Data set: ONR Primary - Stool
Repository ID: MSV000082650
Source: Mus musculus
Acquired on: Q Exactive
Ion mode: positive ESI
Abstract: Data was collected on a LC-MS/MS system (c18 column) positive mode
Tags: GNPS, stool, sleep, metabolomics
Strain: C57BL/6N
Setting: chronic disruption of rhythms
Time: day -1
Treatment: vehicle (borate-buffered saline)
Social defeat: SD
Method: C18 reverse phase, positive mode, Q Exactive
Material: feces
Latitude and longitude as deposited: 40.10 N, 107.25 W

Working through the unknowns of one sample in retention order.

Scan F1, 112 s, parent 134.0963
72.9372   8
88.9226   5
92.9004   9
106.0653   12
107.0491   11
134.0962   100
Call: The ion is C9H12N+. Possibly formed in the source.

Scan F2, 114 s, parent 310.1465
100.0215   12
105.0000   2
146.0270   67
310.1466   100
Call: Best ion formula, uncertain: C16H24NO3S+. This scan alone may not settle the call. Confidence 0.77.
Ranked candidates for C16H23NO3S [M+H]+: CCC(C)(C)c1ccc(OCC2NC(C(=O)O)CS2)cc1 (16%); Cc1ccc(C(C)(C)C)c(OCC2NC(C(=O)O)CS2)c1 (5%); none of these (79%)
Annotated peaks: 100.0215 C4H6NS+; 146.0270 C5H8NO2S+; 310.1466 C16H24NO3S+ (precursor)

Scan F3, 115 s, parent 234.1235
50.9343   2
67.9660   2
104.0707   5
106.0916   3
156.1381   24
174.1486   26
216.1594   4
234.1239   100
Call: Fragments with one fitting formula: 174.1486 C9H20NO2+, 156.1381 C9H18NO+.

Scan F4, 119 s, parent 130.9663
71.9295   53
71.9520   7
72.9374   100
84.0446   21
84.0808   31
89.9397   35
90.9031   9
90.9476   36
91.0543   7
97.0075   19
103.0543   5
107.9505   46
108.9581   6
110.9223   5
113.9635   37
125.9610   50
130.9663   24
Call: Reads as inorganic or metal-containing ion. Confidence 0.80.

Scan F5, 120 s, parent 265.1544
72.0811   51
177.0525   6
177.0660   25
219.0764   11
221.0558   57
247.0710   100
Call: The ion is C14H21N2O3+. This scan alone may not settle the call. Some main peaks are unassigned, so the spectrum may be mixed.

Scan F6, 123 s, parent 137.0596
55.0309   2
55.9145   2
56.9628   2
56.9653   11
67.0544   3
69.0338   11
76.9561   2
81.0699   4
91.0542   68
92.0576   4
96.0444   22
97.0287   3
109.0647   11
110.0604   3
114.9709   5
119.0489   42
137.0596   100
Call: Tentatively Phenylacetic acid, O=C(O)Cc1ccccc1 (C8H8O2, [M+H]+). Confidence 0.61.
Ranked candidates for C8H8O2 [M+H]+: Phenylacetic acid, O=C(O)Cc1ccccc1 (61%); 2'-Hydroxyacetophenone, CC(=O)c1ccccc1O (3%); none of these (36%)
Annotated peaks: 67.0544 C5H7+ loss of C3H2O2; 69.0338 C4H5O+ loss of C4H4O; 81.0699 C6H9+ loss of C2O2; 91.0542 C7H7+ loss of CH2O2; 109.0647 C7H9O+ loss of CO; 119.0489 C8H7O+ loss of H2O; 137.0596 C8H9O2+ (precursor)

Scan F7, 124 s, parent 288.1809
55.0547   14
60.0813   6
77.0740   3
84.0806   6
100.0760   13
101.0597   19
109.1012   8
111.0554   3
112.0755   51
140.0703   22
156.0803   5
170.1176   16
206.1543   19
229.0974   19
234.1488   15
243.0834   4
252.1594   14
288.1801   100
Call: Likely formula C14H25NO5 ([M+H]+, ion C14H26NO5+). This scan alone may not settle the call. Confidence 0.81.
Annotated peaks: 55.0547 C4H7+; 60.0813 C3H10N+; 84.0806 C5H10N+; 100.0760 C5H10NO+; 101.0597 C5H9O2+; 109.1012 C8H13+; 112.0755 C6H10NO+; 140.0703 C7H10NO2+; 156.0803 C11H10N+; 170.1176 C9H16NO2+; 206.1543 C13H20NO+ loss of CH6O4; 234.1488 C14H20NO2+ loss of 3 H2O; 252.1594 C14H22NO3+ loss of 2 H2O; 288.1801 C14H26NO5+ (precursor)

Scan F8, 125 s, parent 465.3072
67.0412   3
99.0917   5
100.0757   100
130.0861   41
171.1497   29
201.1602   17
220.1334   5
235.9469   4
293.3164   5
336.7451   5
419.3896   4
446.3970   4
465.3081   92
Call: Likely formula C24H40N4O5 ([M+H]+, ion C24H41N4O5+). This scan alone may not settle the call. Confidence 0.71.
Annotated peaks: 99.0917 C5H11N2+; 100.0757 C5H10NO+; 130.0861 C6H12NO2+; 171.1497 C9H19N2O+; 201.1602 C10H21N2O2+; 220.1334 C13H18NO2+; 465.3081 C24H41N4O5+ (precursor)
